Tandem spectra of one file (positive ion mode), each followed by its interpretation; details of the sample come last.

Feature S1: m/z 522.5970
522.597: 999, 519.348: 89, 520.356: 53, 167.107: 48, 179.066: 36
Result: Ion formula probably C36H76N+. It comes off at 567 s.

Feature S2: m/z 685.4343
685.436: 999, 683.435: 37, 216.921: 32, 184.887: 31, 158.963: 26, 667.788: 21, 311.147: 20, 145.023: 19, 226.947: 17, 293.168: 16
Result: Ion formula C42H63NaO4P+; adduct and structure open. Another ion of the same compound would help confirm this. It comes off at 713 s.

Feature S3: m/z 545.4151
261.146: 999 "C14H22NaO3+", 545.418: 558 "C32H58NaO5+ (precursor)", 262.148: 314, 543.423: 133, 104.991: 115, 543.309: 104, 298.345: 79, 263.153: 69, 237.150: 63, 80.947: 63
Result: C32H58NaO5+; most likely C32H58O5 as [M+Na]+. No structure assigned. This scan alone may not settle the call. It comes off at 626 s.

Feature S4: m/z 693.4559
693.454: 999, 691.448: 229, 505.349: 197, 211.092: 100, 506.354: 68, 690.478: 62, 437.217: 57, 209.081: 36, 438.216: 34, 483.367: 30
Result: Ion formula C37H66NaO10+; adduct and structure open. This scan alone may not settle the call. It comes off at 574 s.

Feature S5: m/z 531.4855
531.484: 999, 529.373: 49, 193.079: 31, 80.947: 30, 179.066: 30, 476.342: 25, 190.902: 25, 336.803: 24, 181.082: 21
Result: Ion formula C32H64N2NaO2+; adduct and structure open. Another ion of the same compound would help confirm this. It comes off at 673 s.

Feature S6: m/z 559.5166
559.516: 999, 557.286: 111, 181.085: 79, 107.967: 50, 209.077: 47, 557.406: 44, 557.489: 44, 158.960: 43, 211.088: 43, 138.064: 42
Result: Likely inorganic or metal-containing ion. This scan alone may not settle the call. It comes off at 748 s.

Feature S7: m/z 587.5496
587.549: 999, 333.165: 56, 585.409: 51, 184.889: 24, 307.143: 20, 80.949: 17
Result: Ion formula probably C36H72N2NaO2+. Another ion of the same compound would help confirm this. It comes off at 582 s.

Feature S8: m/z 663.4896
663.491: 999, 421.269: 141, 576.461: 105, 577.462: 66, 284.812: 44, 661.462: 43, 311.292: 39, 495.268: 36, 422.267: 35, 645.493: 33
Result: Ion formula C36H68N2NaO7+; adduct and structure open. This scan alone may not settle the call. It comes off at 638 s.

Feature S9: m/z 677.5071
677.507: 999 "C37H70N2NaO7+ (precursor)", 435.284: 170 "C22H40N2NaO5+", 142.940: 68, 590.471: 66 "C34H65NNaO5+ loss of C3H5NO2", 391.246: 44 "C21H36NaO5+", 675.483: 43, 675.516: 43, 123.041: 41, 659.501: 36, 128.032: 30 "C3H7NNaO3+"
Result: C37H70N2NaO7+; most likely C37H70N2O7 as [M+Na]+. No structure assigned. Class: Carboxylic acids and derivatives. This scan alone may not settle the call. It comes off at 650 s.
Possible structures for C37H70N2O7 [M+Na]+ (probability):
CC(C)CCCCCCCCCCCC(=O)OC(CCCCCCCCCCCC(C)C)CC(=O)NCC(=O)NC(CO)C(=O)O, p=0.43
NAGlySer 15:0/17:0, CCCCCCCCCCCCCCC(=O)OC(CCCCCCCC)CCCCCCCC(=O)NCC(=O)NC(CO)C(=O)O, p=0.06
CCCC(C)CCCCCCCCCC(CC(=O)NCC(=O)NC(CO)C(=O)O)OC(=O)CCCCCCCCCCCC(C)C, p=0.04
something else, p=0.47

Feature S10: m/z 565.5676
282.278: 999 "C18H36NO+", 310.311: 794 "C20H40NO+", 299.303: 266, 281.292: 253, 283.281: 235, 311.315: 231, 563.386: 204, 309.326: 186 "C20H41N2+", 327.338: 180, 562.404: 76
Result: Tentatively N-[2-(hexadecanoylamino)ethyl]octadecanamide, CCCCCCCCCCCCCCCCCC(=O)NCCNC(=O)CCCCCCCCCCCCCCC or a related isomer (C36H72N2O2, [M+H]+). Class: Fatty Acyls. This scan alone may not settle the call. It comes off at 558 s.
Possible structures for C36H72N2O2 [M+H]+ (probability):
N-[2-(hexadecanoylamino)ethyl]octadecanamide, CCCCCCCCCCCCCCCCCC(=O)NCCNC(=O)CCCCCCCCCCCCCCC, p=0.70
something else, p=0.30

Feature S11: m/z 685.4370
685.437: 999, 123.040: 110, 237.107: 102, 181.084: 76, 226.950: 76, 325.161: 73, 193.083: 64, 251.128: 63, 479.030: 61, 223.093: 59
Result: Ion formula probably C42H63NaO4P+. Another ion of the same compound would help confirm this. It comes off at 712 s.

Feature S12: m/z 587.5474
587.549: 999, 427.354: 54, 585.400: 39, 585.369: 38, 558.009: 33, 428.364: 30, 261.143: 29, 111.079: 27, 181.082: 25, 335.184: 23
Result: Ion formula C36H72N2NaO2+; adduct and structure open. Another ion of the same compound would help confirm this. It comes off at 553 s.

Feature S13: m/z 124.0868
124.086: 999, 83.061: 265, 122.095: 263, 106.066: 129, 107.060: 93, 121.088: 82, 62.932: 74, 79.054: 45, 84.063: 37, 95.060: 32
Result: Ion formula C6H10N3+; adduct and structure open. It comes off at 791 s.

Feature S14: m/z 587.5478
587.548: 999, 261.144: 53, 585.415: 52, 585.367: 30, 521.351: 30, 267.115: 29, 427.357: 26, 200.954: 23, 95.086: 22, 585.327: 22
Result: Ion formula probably C36H72N2NaO2+. Another ion of the same compound would help confirm this. It comes off at 552 s.

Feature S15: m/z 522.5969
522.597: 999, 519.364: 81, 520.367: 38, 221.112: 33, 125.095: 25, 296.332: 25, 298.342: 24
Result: Ion formula probably C36H76N+. It comes off at 580 s.

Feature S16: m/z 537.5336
282.279: 999 "C18H36NO+", 299.304: 205 "C18H39N2O+", 283.283: 182, 281.294: 164 "C18H37N2+", 300.306: 41, 537.531: 24 "C34H69N2O2+ (precursor)"
Result: Tentatively N-[2-(hexadecanoylamino)ethyl]hexadecanamide, CCCCCCCCCCCCCCCC(=O)NCCNC(=O)CCCCCCCCCCCCCCC or a related isomer (C34H68N2O2, [M+H]+). Class: Fatty Acyls. It comes off at 720 s.
Possible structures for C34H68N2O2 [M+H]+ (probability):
N-[2-(hexadecanoylamino)ethyl]hexadecanamide, CCCCCCCCCCCCCCCC(=O)NCCNC(=O)CCCCCCCCCCCCCCC, p=0.68
something else, p=0.32

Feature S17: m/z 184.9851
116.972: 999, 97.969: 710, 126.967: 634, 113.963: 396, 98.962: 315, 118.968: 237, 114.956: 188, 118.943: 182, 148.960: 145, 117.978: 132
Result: Likely inorganic or metal-containing ion. It comes off at 796 s.

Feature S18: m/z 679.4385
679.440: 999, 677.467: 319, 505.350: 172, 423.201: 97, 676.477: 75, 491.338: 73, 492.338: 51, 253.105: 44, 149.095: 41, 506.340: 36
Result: Ion formula C36H64NaO10+; adduct and structure open. This scan alone may not settle the call. It comes off at 567 s.

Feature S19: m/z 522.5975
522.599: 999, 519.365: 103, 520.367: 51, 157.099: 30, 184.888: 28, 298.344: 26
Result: Ion formula C36H76N+; adduct and structure open. This scan alone may not settle the call. It comes off at 581 s.

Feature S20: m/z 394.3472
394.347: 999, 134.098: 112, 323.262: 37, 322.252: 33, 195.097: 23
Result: Ion formula C28H44N+; adduct and structure open. This scan alone may not settle the call. It comes off at 632 s.

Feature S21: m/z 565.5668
310.309: 999 "C20H40NO+", 282.278: 902 "C18H36NO+", 299.304: 309 "C18H39N2O+", 281.294: 257 "C18H37N2+", 327.337: 238 "C20H43N2O+", 309.324: 182, 283.281: 175, 311.315: 143, 563.395: 83, 565.567: 78 "C36H73N2O2+ (precursor)"
Result: [M+H]+ of C36H72N2O2; probably N-[2-(hexadecanoylamino)ethyl]octadecanamide, CCCCCCCCCCCCCCCCCC(=O)NCCNC(=O)CCCCCCCCCCCCCCC or a near isomer. Class: Fatty Acyls. It comes off at 590 s.
Possible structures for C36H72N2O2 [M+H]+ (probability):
N-[2-(hexadecanoylamino)ethyl]octadecanamide, CCCCCCCCCCCCCCCCCC(=O)NCCNC(=O)CCCCCCCCCCCCCCC, p=0.73
something else, p=0.27

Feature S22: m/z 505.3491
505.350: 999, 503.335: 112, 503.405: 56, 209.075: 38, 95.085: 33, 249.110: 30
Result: Ion formula probably C28H50NaO6+. It comes off at 565 s.

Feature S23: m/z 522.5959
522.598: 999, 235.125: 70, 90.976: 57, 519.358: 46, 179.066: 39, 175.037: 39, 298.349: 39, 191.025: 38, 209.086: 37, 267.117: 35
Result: Ion formula probably C36H76N+. This scan alone may not settle the call. It comes off at 705 s.

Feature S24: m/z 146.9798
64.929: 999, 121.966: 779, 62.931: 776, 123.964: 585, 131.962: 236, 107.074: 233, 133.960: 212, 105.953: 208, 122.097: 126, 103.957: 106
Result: Likely inorganic or metal-containing ion. It comes off at 791 s.

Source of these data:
Organism: Homo sapiens
MS platform: maXis
Study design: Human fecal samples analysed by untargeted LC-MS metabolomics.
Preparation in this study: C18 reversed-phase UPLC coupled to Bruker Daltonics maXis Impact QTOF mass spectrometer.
Material: feces
Method: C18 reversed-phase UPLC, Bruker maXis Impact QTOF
Study: ONR - Human- QTOF
